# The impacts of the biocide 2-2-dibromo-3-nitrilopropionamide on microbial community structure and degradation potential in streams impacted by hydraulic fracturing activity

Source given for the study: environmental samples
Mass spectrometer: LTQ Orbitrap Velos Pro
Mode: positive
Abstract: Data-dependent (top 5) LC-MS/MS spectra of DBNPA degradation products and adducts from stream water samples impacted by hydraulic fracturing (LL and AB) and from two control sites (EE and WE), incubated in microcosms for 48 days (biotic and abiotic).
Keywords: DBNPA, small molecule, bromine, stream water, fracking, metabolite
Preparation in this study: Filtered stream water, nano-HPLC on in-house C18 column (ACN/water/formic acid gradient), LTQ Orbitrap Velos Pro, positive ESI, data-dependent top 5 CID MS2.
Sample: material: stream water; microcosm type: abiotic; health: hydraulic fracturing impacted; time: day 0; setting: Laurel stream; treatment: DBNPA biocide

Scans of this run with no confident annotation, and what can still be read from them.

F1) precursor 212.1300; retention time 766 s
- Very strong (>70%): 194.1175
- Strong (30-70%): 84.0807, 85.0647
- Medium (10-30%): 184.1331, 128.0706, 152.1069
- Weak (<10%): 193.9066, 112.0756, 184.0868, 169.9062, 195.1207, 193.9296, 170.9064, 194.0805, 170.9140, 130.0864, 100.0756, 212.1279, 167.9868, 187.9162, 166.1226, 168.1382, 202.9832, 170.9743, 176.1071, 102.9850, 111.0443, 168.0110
C11H18NO3+; most likely C11H17NO3 as [M+H]+. No structure assigned. (p = 0.84).
Assigned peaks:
  84.0807 C5H10N+ (C6H8O3 lost)
  85.0647 C5H9O+ (C6H9NO2 lost)
  112.0756 C6H10NO+ (C5H8O2 lost)
  128.0706 C6H10NO2+ (C5H8O lost)
  152.1069 C9H14NO+ (C2H4O2 lost)
  184.1331 C10H18NO2+ (CO lost)
  194.1175 C11H16NO2+ (H2O lost)
  212.1279 C11H18NO3+ precursor

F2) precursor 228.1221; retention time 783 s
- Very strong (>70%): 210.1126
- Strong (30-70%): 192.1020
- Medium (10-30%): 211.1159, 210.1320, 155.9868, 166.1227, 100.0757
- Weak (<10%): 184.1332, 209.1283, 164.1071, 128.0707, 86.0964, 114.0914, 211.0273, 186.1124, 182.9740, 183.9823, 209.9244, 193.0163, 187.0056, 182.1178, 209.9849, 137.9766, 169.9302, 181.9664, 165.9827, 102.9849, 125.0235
C11H18NO4+; most likely C11H17NO4 as [M+H]+. No structure assigned. (p = 0.85).
Assigned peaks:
  100.0757 C5H10NO+ (C6H8O3 lost)
  128.0707 C6H10NO2+ (C5H8O2 lost)
  164.1071 C10H14NO+ (CH2O2 + H2O lost)
  166.1227 C10H16NO+ (CH2O3 lost)
  184.1332 C10H18NO2+ (CO2 lost)
  192.1020 C11H14NO2+ (2 H2O lost)
  210.1126 C11H16NO3+ (H2O lost)

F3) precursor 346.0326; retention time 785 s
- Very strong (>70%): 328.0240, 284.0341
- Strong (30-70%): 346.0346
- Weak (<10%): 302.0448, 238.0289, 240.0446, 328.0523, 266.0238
Neutral losses: H2O to 328.0240. Candidate ion formulas, none certain: C11H12N3O8S+ (96% of fragment height). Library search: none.

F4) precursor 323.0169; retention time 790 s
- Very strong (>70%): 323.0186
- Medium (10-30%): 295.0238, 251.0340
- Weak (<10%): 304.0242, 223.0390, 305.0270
Neutral losses: CO to 295.0238. Candidate ion formulas, none certain: C9H11N2O9S+ (75% of fragment height). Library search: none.

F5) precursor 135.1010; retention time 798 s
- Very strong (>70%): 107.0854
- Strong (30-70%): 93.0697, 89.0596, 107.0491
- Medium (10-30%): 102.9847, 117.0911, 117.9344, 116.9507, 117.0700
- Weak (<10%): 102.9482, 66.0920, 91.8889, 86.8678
Ion formula probably C6H15O3+. This spectrum alone may not be enough to confirm it. Some main peaks are unassigned, so the spectrum may be mixed.

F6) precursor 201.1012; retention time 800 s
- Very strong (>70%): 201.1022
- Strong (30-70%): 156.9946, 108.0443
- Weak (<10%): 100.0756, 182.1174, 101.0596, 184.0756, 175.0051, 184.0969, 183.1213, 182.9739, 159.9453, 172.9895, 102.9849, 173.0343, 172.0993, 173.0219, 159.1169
The ion is C12H13N2O+.

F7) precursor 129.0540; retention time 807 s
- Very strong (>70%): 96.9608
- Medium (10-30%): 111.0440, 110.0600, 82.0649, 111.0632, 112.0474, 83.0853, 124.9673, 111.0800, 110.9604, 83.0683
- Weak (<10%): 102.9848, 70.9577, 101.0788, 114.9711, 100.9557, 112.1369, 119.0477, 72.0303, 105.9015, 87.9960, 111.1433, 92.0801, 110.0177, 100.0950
Neutral losses: H2O to 111.0440. No formula scored well. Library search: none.

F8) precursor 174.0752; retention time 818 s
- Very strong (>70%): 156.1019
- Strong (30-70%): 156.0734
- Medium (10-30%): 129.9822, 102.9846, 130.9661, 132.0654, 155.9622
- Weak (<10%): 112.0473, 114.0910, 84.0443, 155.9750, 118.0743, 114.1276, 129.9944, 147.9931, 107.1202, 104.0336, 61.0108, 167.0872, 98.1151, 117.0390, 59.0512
Neutral losses: C2H2O to 132.0654. Fragments with one fitting formula: 132.0654 C5H10NO3+, 84.0443 C4H6NO+. No formula scored well. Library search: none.

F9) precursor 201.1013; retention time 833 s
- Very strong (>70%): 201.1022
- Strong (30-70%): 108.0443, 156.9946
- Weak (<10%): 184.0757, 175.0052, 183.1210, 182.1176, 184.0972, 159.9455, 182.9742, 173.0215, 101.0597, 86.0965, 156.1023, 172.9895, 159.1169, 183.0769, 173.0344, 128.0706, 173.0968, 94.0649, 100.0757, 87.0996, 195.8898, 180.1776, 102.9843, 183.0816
Tentatively 4,4`-Oxydianiline, Nc1ccc(Oc2ccc(N)cc2)cc1 or a related isomer (C12H12N2O, [M+H]+). (p = 0.61).
Assigned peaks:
  108.0443 C6H6NO+ (C6H7N lost)
  184.0757 C12H10NO+ (NH3 lost)
  201.1022 C12H13N2O+ precursor
Possible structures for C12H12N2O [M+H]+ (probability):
  22% 4,4`-Oxydianiline, Nc1ccc(Oc2ccc(N)cc2)cc1
  78% not listed

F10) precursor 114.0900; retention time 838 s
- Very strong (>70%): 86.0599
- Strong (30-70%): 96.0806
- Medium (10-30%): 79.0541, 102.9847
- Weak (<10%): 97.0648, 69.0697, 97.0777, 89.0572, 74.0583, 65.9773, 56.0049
Neutral losses: H2O to 96.0806, C2H4 to 86.0599, H2O + NH3 to 79.0541. Fragments with one fitting formula: 96.0806 C6H10N+, 86.0599 C4H8NO+, 69.0697 C5H9+. No formula scored well. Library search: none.

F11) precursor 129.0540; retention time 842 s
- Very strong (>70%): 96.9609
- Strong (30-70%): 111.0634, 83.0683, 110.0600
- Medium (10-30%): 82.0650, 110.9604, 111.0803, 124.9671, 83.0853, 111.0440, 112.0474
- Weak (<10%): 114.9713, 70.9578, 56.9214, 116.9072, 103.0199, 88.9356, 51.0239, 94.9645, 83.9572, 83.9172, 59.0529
Neutral losses: H2O to 111.0440. No formula scored well. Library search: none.

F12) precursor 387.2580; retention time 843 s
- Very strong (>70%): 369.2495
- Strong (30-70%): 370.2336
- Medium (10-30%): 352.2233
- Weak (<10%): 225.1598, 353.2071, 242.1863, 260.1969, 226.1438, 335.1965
Ion formula probably C18H35N4O5+. (p = 0.57).
Assigned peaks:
  225.1598 C12H21N2O2+ (C6H14N2O3 lost)
  242.1863 C12H24N3O2+ (C6H11NO3 lost)
  352.2233 C18H30N3O4+ (H2O + NH3 lost)
  369.2495 C18H33N4O4+ (H2O lost)
  370.2336 C18H32N3O5+ (NH3 lost)

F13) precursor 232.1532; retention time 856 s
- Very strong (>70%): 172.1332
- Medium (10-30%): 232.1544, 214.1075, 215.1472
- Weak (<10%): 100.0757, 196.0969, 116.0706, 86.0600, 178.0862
Neutral losses: C2H4O2 to 172.1332. Candidate ion formulas, none certain: C11H22NO4+ (58% of fragment height). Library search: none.

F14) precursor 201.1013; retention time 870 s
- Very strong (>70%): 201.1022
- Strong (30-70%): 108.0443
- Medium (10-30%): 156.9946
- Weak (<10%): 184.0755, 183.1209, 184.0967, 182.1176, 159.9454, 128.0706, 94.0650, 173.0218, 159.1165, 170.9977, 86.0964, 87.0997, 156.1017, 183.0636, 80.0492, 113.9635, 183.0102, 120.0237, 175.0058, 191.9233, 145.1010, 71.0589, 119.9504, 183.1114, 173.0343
Tentatively 4,4`-Oxydianiline, Nc1ccc(Oc2ccc(N)cc2)cc1 or a related isomer (C12H12N2O, [M+H]+). Likely class: Benzene and substituted derivatives. (p = 0.59).
Assigned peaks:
  108.0443 C6H6NO+ (C6H7N lost)
  184.0755 C12H10NO+ (NH3 lost)
  201.1022 C12H13N2O+ precursor
Possible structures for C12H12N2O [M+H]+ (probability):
  22% 4,4`-Oxydianiline, Nc1ccc(Oc2ccc(N)cc2)cc1
  78% not listed

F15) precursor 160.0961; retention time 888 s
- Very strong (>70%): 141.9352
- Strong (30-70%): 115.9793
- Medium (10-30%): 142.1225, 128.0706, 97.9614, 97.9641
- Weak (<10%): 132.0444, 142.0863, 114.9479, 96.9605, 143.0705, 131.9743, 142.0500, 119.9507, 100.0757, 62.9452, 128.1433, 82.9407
Ion formula probably C7H14NO3+. Some main peaks are unassigned, so the spectrum may be mixed.
